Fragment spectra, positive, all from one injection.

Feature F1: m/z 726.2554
76.0215; 0.11 = C2H6NS+ | 149.0601; 0.32 = C9H9O2+ | 162.0221; 0.10 = C5H8NO3S+ | 177.0547; 0.38 = C10H9O3+ | 179.0481; 0.39 = C5H11N2O3S+ | 180.8317; 0.07 | 181.0860; 0.33 = C10H13O3+ | 209.0812; 1.00 = C11H13O4+ | 212.7860; 0.05 | 308.0913; 0.49 | 308.3741; 0.06 | 587.3606; 0.07
Interpretation: Tentative composition C32H44N3O14S+. Class: Carboxylic acids and derivatives. Elutes at 2.5 min.
Possible structures for C32H43N3O14S [M+H]+ (probability): COc1cc(C(SCC(NC(=O)CCC(N)C(=O)O)C(=O)NCC(=O)O)C(CO)Oc2c(OC)cc(C=CCO)cc2OC)cc(OC)c1O (in silico): 12% | other: 88%

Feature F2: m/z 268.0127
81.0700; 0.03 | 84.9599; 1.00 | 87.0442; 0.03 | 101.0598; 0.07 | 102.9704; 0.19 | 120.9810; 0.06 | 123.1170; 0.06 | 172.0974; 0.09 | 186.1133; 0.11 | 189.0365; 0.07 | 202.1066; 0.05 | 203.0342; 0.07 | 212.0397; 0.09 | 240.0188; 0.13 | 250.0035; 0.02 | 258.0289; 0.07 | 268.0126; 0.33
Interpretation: Losses from the precursor: CO to 240.0188. Low-mass fragments fit 101.0598 C5H9O2+. Elutes at 2.6 min.

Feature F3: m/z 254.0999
87.0441; 0.47 = C4H7O2+ | 101.0597; 0.18 = C5H9O2+ | 158.0815; 0.06 = C7H12NO3+ (loss of C3H5NaO2) | 172.0969; 1.00 = C8H14NO3+ (loss of C2H3NaO2) | 186.1127; 0.19 = C9H16NO3+ (loss of CHNaO2) | 194.0789; 0.06 = C8H13NNaO3+ (loss of C2H4O2) | 219.8985; 0.05 | 254.0995; 0.23 = C10H17NNaO5+ precursor
Interpretation: [M+Na]+ of C10H17NO5; best candidate, uncertain: 2-[acetyl(2-acetyloxyethyl)amino]ethyl acetate, CC(=O)OCCN(CCOC(C)=O)C(C)=O. Elutes at 2.7 min.
Possible structures for C10H17NO5 [M+Na]+ (probability): 2-[acetyl(2-acetyloxyethyl)amino]ethyl acetate, CC(=O)OCCN(CCOC(C)=O)C(C)=O: 65% | other: 35%

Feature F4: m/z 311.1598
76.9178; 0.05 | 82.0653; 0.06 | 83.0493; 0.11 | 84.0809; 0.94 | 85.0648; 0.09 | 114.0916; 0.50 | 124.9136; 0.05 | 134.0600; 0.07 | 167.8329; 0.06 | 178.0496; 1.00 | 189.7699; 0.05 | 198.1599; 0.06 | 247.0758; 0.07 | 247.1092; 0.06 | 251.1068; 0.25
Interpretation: Candidate ion formulas, none certain: C15H23N2O5+ (score 0.53, explains 64%). The first would be C15H22N2O5 as [M+H]+. Assuming C15H23N2O5+: fragment formulas: 178.0496 C9H8NO3+, 134.0600 C8H8NO+, 114.0916 C6H12NO+, 85.0648 C5H9O+, 84.0809 C5H10N+, 83.0493 C5H7O+, 82.0653 C5H8N+. Elutes at 2.7 min.

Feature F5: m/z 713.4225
81.0694; 0.04 | 84.0809; 0.31 = C5H10N+ | 99.0440; 0.04 | 102.0916; 0.06 = C5H12NO+ | 115.0385; 0.05 = C5H7O3+ | 123.1168; 0.30 = C9H15+ | 159.0653; 0.23 = C7H11O4+ | 167.8146; 0.04 | 211.1033; 0.04 | 216.1236; 1.00 = C10H18NO4+ | 285.1780; 0.04 | 298.2010; 0.29 = C16H28NO4+ | 337.0941; 0.04 | 350.4034; 0.04 | 499.2974; 0.09 | 676.5680; 0.05 | 713.4259; 0.47 = C36H61N2O12+ precursor
Interpretation: Tentative composition C36H61N2O12+. Elutes at 2.6 min.

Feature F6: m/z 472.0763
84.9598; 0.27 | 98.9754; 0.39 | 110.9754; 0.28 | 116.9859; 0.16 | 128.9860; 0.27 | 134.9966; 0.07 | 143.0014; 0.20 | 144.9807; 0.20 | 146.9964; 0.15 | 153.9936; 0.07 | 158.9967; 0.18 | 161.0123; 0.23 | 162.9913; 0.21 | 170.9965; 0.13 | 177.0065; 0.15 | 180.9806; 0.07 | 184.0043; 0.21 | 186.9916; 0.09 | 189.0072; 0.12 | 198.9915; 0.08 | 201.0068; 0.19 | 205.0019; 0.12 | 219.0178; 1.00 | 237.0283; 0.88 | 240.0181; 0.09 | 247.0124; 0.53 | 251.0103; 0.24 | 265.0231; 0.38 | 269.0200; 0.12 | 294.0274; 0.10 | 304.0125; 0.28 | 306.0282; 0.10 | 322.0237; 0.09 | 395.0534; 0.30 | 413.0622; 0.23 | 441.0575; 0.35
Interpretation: Reads as metal adduct ion. Elutes at 2.4 min.

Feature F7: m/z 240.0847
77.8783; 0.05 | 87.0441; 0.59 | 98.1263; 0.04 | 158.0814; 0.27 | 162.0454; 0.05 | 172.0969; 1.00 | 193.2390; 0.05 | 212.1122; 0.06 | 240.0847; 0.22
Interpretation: Low-mass fragments fit 158.0814 C7H12NO3+, 87.0441 C4H7O2+. Candidate ion formulas, none certain: C9H15NNaO5+ (score 0.08, explains 67%). Elutes at 2.5 min.

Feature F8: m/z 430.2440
81.0700; 0.08 = C6H9+ | 84.0809; 0.06 = C5H10N+ tetrahydropyridinium (piperidine type) | 99.0440; 0.05 = C5H7O2+ | 102.0913; 0.07 = C5H12NO+ | 115.0390; 0.10 = C5H7O3+ (*C(=O)CCC(=O)OC) | 123.1168; 0.23 = C9H15+ | 159.0653; 0.25 = C7H11O4+ (*CCOC(=O)CCC(=O)OC) | 176.0918; 0.03 | 216.1233; 1.00 = C10H18NO4+ | 242.1392; 0.05 = C12H20NO4+ | 430.2435; 0.37 = C21H36NO8+ precursor
Interpretation: Likely COC(=O)CCC(=O)OCCN1C(C)(C)CC(OC(=O)CCC(=O)OC)CC1(C)C (C21H35NO8, [M+H]+). Elutes at 2.6 min.
Possible structures for C21H35NO8 [M+H]+ (probability): COC(=O)CCC(=O)OCCN1C(C)(C)CC(OC(=O)CCC(=O)OC)CC1(C)C: 78% | other: 22%

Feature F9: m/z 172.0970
87.0442; 1.00 = C4H7O2+ (loss of C4H7NO) | 89.9399; 0.04 | 101.0597; 0.05 = C5H9O2+ (loss of C3H5NO) | 107.9502; 0.04 | 125.9611; 0.05 | 130.9666; 0.12 | 148.9771; 0.17 | 165.0422; 0.02 | 172.0970; 0.25 = C8H14NO3+ precursor
Interpretation: Tentative composition C8H14NO3+. May be an in-source fragment. Elutes at 2.5 min.

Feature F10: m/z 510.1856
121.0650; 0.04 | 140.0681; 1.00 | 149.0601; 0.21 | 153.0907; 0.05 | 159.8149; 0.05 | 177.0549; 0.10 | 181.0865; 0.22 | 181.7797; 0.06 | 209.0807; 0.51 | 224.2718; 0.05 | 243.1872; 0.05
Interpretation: Candidate ion formulas, none certain: C22H34NNaO9P+ (score 0.13, explains 84%). Elutes at 2.4 min.

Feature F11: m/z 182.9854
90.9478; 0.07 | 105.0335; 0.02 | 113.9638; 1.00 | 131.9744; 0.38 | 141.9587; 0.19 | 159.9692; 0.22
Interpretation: Reads as inorganic or metal-containing ion. Elutes at 2.5 min.

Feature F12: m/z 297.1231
109.9079; 0.06 | 204.9332; 0.08 | 225.0651; 0.07 = C13H9N2O2+ (loss of C4H8O) | 232.9281; 0.30 | 240.1013; 0.05 = C15H14NO2+ (loss of C2H3NO) | 250.9386; 0.18 | 252.1019; 0.53 = C16H14NO2+ (loss of CH3NO) | 269.1273; 0.19 = C16H17N2O2+ (loss of CO) | 297.1225; 1.00 = C17H17N2O3+ precursor
Interpretation: Tentative composition C17H17N2O3+. This ion alone may not settle the call. Elutes at 2.6 min.

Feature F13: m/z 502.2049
114.0381; 0.01 | 232.0707; 0.51 = C11H13NaO4+• | 233.0781; 0.07 = C11H14NaO4+ | 262.1050; 0.09 = C12H17NNaO4+ | 292.1151; 0.11 = C13H19NNaO5+ | 332.0254; 0.02 | 388.9368; 0.02 | 460.7132; 0.02 | 486.5811; 0.02 | 502.2048; 1.00 = C24H33NNaO9+ precursor
Interpretation: Likely formula C24H33NO9 ([M+Na]+, ion C24H33NNaO9+). Elutes at 2.4 min.
Possible structures for C24H33NO9 [M+Na]+ (probability): COc1cc(C(NCCO)C(CO)Oc2c(OC)cc(C=CCO)cc2OC)cc(OC)c1O (in silico): 20% | other: 80%

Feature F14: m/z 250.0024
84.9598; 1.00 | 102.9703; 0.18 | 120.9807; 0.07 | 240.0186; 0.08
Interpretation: Reads as inorganic or metal-containing ion. Elutes at 2.6 min.

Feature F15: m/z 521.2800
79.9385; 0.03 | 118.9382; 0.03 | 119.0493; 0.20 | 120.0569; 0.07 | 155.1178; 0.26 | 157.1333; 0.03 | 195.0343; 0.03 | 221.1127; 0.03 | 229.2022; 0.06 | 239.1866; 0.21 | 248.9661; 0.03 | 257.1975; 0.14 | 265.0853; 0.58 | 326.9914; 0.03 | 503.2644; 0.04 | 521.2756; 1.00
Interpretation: Candidate ion formulas, none certain: C26H41N4O5S+ (score 0.08, explains 80%). Elutes at 2.4 min.

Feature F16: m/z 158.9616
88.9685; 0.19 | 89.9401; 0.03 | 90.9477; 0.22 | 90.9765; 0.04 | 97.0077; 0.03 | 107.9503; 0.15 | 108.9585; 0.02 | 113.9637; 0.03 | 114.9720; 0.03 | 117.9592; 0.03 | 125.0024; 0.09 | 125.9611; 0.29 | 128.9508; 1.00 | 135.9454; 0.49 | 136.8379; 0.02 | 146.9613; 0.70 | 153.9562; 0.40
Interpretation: Reads as inorganic or metal-containing ion. Elutes at 2.5 min.

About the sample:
Species: Zea mays, Bacillus subtilis
Acquired on: Q-Exactive
Preparation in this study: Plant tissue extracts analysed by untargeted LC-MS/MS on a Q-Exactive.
Sample metadata: material: root; time: time point T4
Dataset: Corn Time Laps II
Keywords: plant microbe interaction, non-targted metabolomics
